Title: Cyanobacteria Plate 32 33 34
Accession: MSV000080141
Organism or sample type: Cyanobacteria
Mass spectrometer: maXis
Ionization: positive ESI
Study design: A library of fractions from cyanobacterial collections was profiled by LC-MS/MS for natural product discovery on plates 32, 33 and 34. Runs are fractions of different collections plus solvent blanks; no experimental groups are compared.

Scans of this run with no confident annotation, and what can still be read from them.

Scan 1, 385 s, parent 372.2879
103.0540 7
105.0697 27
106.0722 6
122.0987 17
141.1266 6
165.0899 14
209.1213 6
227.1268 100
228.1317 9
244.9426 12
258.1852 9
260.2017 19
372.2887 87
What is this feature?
Tentative composition C24H38NO2+. A better scan would help confirm this.

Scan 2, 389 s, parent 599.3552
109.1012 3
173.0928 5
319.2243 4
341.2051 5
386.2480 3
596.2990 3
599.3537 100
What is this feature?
Ion C33H52NaO8+, likely [M+Na]+ of C33H52O8; structure open. Class: Benzene and substituted derivatives. This ion alone may not settle the call.
Peaks: 109.1012 = C8H13+ | 173.0928 = C10H14NaO+ | 319.2243 = C18H32NaO3+ | 599.3537 = C33H52NaO8+ precursor

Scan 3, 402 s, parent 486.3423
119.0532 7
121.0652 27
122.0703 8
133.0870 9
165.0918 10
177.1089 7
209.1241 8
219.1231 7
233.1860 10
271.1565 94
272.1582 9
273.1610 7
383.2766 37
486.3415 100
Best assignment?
Fragments with one fitting formula: 165.0918 C10H13O2+, 121.0652 C8H9O+.

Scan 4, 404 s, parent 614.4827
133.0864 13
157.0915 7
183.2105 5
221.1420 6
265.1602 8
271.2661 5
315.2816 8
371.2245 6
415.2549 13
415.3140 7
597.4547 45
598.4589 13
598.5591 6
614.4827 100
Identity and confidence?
Ion C31H68NO10+, likely [M+NH4]+ of C31H64O10; structure open. Class: Organooxygen compounds. A better scan would help confirm this.
Ranked candidates for C31H64O10 [M+NH4]+: CCCCCCCCCCCCCOCCOCCOCCOCCOCCOCCOCCOCCOCCO, p=0.30 | CC(C)CCCCCCCCCCOCCOCCOCCOCCOCCOCCOCCOCCOCCO, p=0.07 | CCCCCCCCCCC(C)COCCOCCOCCOCCOCCOCCOCCOCCOCCO, p=0.05 | none of these, p=0.58
Peaks: 133.0864 = C6H13O3+ | 183.2105 = C13H27+ | 221.1420 = C13H19NO2+• | 265.1602 = C19H21O+ | 415.2549 = C18H39O10+ | 597.4547 = C31H65O10+ (loss of NH3) | 614.4827 = C31H68NO10+ precursor

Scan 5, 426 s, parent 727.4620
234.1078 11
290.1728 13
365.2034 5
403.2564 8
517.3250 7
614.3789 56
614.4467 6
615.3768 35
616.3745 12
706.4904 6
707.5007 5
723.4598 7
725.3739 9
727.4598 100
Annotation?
Ion C38H64N4NaO8+, likely [M+Na]+ of C38H64N4O8; structure open. Class: Peptidomimetics.
Ranked candidates for C38H64N4O8 [M+Na]+: C=CCCCCC1OC(=O)C(C(C)C)N(C)C(=O)C2CCCN2C(=O)C(C(C)CC)OC(=O)C(C(C)C)N(C)C(=O)C(C(C)C)NC(=O)C1C (in silico), p=0.15 | none of these, p=0.85
Peaks: 234.1078 = C8H16N3O5+ | 614.4467 = C34H61N3NaO5+

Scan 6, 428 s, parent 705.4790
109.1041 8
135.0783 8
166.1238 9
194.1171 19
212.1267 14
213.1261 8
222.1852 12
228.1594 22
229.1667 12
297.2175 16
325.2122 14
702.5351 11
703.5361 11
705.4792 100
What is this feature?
Tentative composition C38H65N4O8+.
Peaks: 135.0783 = C7H9N3+• | 194.1171 = C11H16NO2+ | 222.1852 = C14H24NO+ | 228.1594 = C12H22NO3+ | 229.1667 = C10H21N4O2+ | 297.2175 = C16H29N2O3+ | 325.2122 = C17H29N2O4+ | 705.4792 = C38H65N4O8+ precursor

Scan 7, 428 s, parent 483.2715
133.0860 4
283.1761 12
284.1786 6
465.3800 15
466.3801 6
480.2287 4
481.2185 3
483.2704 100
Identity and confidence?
Composition C27H40NaO6+; not identified further. This ion alone may not settle the call.

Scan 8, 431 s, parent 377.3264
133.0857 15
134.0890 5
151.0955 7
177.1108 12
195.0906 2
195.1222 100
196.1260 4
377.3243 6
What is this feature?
[M+H]+ of C21H44O5; a weak lead is 2-[2-[2-(2-tridecoxyethoxy)ethoxy]ethoxy]ethanol, CCCCCCCCCCCCCOCCOCCOCCOCCO or something close to it. Class: Organooxygen compounds.
Ranked candidates for C21H44O5 [M+H]+: 2-[2-[2-(2-tridecoxyethoxy)ethoxy]ethoxy]ethanol, CCCCCCCCCCCCCOCCOCCOCCOCCO, p=0.57 | none of these, p=0.43
Peaks: 151.0955 = C6H15O4+ | 195.1222 = C8H19O5+ | 377.3243 = C21H45O5+ precursor

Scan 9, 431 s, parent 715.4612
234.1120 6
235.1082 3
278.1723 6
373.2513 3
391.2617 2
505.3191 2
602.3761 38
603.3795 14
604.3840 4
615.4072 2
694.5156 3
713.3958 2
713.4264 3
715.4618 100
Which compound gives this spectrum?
Ion C37H64N4NaO8+, likely [M+Na]+ of C37H64N4O8; structure open. Class: Peptidomimetics.
Ranked candidates for C37H64N4O8 [M+Na]+: Veraguamide I, (rel)-, CCCCCC1OC(=O)C(C(C)C)N(C)C(=O)C2CCCN2C(=O)C(C(C)CC)OC(=O)C(C(C)C)N(C)C(=O)C(C(C)C)N=C(O)C1C, p=0.48 | CCCCCCC1OC(=O)C(C(C)C)N(C)C(=O)C2CCCN2C(=O)C(C(C)C)OC(=O)C(C(C)C)N(C)C(=O)C(C(C)C)NC(=O)C1C (in silico), p=0.04 | none of these, p=0.48
Peaks: 234.1120 = C13H16NO3+ | 715.4618 = C37H64N4NaO8+ precursor

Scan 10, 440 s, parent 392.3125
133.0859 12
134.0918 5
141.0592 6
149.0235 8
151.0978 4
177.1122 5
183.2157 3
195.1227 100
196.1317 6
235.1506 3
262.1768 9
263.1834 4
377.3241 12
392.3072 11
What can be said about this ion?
Formula candidates: C19H42N3O5+, score 0.54. If C19H42N3O5+: peaks explained: 262.1768 C11H24N3O4+, 196.1317 C11H18NO2+, 195.1227 C8H19O5+, 149.0235 C8H5O3+.

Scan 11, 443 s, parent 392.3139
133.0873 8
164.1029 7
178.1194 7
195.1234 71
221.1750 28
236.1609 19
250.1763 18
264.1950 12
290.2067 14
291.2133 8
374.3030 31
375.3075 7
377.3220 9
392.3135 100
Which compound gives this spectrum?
Tentative composition C24H42NO3+. A better scan would help confirm this. Some main peaks are unassigned, so the spectrum may be mixed.

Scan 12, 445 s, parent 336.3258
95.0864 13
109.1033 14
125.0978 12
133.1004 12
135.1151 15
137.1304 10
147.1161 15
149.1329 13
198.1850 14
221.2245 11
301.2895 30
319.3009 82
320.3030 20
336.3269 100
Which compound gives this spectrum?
Tentative composition C22H42NO+.
Peaks: 95.0864 = C7H11+ | 133.1004 = C10H13+ | 147.1161 = C11H15+ | 149.1329 = C11H17+ | 198.1850 = C12H24NO+ | 301.2895 = C22H37+ (loss of H2O + NH3) | 319.3009 = C22H39O+ (loss of NH3) | 336.3269 = C22H42NO+ precursor

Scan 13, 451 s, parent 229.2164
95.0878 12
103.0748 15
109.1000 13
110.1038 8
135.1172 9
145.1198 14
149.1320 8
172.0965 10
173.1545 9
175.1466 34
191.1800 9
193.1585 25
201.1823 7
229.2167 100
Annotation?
Composition C14H29O2+; not identified further. A better scan would help confirm this.

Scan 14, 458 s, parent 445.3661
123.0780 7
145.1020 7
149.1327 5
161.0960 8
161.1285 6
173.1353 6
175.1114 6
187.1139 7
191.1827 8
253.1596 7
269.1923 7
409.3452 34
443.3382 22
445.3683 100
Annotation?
Composition C29H49O3+; not identified further. A better scan would help confirm this.

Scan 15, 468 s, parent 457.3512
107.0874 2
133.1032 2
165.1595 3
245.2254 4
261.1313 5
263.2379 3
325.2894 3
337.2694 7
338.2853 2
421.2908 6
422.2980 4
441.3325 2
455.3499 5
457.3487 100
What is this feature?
Composition C24H50NaO6+; not identified further. This ion alone may not settle the call.

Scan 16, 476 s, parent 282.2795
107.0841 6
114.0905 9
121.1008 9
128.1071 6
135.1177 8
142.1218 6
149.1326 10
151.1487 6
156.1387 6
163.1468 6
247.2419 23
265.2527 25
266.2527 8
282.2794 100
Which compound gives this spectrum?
Tentatively the lipid FA 18:1 amide (C18H35NO, [M+H]+).
Peaks: 114.0905 = C6H12NO+ | 121.1008 = C9H13+ | 128.1071 = C7H14NO+ | 135.1177 = C10H15+ | 142.1218 = C8H16NO+ | 149.1326 = C11H17+ | 151.1487 = C11H19+ | 156.1387 = C9H18NO+ | 247.2419 = C18H31+ (loss of H2O + NH3) | 265.2527 = C18H33O+ (loss of NH3) | 282.2794 = C18H36NO+ precursor

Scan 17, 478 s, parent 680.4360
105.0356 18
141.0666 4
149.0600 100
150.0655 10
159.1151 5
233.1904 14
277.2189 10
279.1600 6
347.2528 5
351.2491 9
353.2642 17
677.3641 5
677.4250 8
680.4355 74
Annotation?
Tentative composition C37H62NO10+. This ion alone may not settle the call.
Peaks: 149.0600 = C9H9O2+ | 233.1904 = C16H25O+ | 279.1600 = C16H23O4+ | 680.4355 = C37H62NO10+ precursor

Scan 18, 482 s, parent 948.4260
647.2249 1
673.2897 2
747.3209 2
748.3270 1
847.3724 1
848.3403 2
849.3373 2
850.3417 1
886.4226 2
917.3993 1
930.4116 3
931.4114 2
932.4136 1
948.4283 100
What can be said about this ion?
[M+Na]+ of C44H71N5O10S3; a weak lead is Hoiamide A, CCCC(C)C(O)C(C)C1OC(=O)C(C(C)O)NC(=O)C(C(C)C)OC(=O)C(C)C(O)C(C(C)CC)NC(=O)C2(C)CSC(=N2)C2(C)CSC(=N2)c2csc(n2)CC(OC)C1C or something close to it. This ion alone may not settle the call.
Peaks: 886.4226 = C43H69N5NaO7S3+ (loss of CH2O3) | 930.4116 = C44H69N5NaO9S3+ (loss of H2O) | 948.4283 = C44H71N5NaO10S3+ precursor

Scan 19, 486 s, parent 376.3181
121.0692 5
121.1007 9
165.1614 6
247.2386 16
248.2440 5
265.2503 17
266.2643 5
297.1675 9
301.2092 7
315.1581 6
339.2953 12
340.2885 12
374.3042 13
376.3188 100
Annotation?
Composition C22H43NNaO2+; not identified further. This ion alone may not settle the call.

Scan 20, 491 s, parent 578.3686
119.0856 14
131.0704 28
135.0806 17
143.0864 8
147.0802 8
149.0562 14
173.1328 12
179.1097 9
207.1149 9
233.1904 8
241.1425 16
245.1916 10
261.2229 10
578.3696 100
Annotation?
Tentative composition C32H52NO8+. This ion alone may not settle the call.
Peaks: 119.0856 = C9H11+ | 131.0704 = C6H11O3+ | 135.0806 = C9H11O+ | 143.0864 = C11H11+ | 147.0802 = C10H11O+ | 173.1328 = C13H17+ | 233.1904 = C16H25O+ | 241.1425 = C13H21O4+ | 261.2229 = C18H29O+

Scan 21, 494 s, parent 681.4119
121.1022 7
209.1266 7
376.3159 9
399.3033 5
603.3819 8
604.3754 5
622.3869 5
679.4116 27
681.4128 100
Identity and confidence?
Tentative composition C42H58NaO6+.

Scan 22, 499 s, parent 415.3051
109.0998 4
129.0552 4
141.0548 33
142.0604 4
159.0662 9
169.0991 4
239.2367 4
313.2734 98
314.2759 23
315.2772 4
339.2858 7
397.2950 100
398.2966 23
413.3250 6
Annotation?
Tentative composition C23H43O6+.
Peaks: 141.0548 = C7H9O3+ | 239.2367 = C16H31O+ | 313.2734 = C19H37O3+ | 397.2950 = C23H41O5+ (loss of H2O)

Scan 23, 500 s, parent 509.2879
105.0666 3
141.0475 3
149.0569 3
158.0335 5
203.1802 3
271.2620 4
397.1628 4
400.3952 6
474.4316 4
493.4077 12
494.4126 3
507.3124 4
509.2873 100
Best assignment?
Composition C29H42NaO6+; not identified further. This ion alone may not settle the call.

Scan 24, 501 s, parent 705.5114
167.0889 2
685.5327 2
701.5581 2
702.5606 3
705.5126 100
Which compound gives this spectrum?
Tentative composition C36H74NaO11+. This ion alone may not settle the call.

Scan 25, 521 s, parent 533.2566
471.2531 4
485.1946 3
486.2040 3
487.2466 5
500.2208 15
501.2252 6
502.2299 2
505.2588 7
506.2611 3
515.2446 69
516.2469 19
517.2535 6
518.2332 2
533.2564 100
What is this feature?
Ion C33H33N4O3+, likely [M+H]+ of C33H32N4O3; structure open. Class: Tetrapyrroles and derivatives.
Peaks: 471.2531 = C32H31N4+ (loss of CH2O3) | 485.1946 = C31H25N4O2+ (loss of C2H8O) | 487.2466 = C32H31N4O+ (loss of CH2O2) | 500.2208 = C32H28N4O2+• | 505.2588 = C32H33N4O2+ (loss of CO) | 515.2446 = C33H31N4O2+ (loss of H2O) | 533.2564 = C33H33N4O3+ precursor

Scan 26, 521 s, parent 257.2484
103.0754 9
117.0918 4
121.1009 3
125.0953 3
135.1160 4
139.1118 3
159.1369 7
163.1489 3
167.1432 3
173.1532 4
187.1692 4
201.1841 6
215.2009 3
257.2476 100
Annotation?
Ion C16H33O2+, likely [M+H]+ of C16H32O2; structure open. Class: Fatty Acyls.
Ranked candidates for C16H32O2 [M+H]+: Palmitic acid, CCCCCCCCCCCCCCCC(=O)O, p=0.27 | Methyl pentadecanoate, CCCCCCCCCCCCCCC(=O)OC, p=0.17 | none of these, p=0.56
Peaks: 103.0754 = C5H11O2+ | 117.0918 = C6H13O2+ | 121.1009 = C9H13+ | 125.0953 = C8H13O+ | 135.1160 = C10H15+ | 139.1118 = C9H15O+ | 159.1369 = C9H19O2+ (loss of C7H14) | 173.1532 = C10H21O2+ (loss of C6H12) | 187.1692 = C11H23O2+ (loss of C5H10) | 201.1841 = C12H25O2+ (loss of C4H8) | 215.2009 = C13H27O2+ (loss of C3H6) | 257.2476 = C16H33O2+ precursor

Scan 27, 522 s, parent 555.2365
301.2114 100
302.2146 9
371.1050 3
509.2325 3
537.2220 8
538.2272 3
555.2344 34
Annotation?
Tentative composition C33H32N4NaO3+. This ion alone may not settle the call.

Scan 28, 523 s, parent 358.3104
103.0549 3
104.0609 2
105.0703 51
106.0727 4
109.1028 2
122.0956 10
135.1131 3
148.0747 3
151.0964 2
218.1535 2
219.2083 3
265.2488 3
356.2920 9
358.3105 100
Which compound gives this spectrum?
Ion C24H40NO+, likely [M+H]+ of C24H39NO; structure open.
Peaks: 103.0549 = C8H7+ | 105.0703 = C8H9+ | 122.0956 = C8H12N+ | 148.0747 = C9H10NO+ | 218.1535 = C14H20NO+ | 358.3105 = C24H40NO+ precursor

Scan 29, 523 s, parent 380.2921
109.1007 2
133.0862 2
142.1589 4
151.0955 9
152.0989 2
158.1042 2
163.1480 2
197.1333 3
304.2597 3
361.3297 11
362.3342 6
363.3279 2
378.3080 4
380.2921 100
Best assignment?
Composition C24H39NNaO+; not identified further. This ion alone may not settle the call.
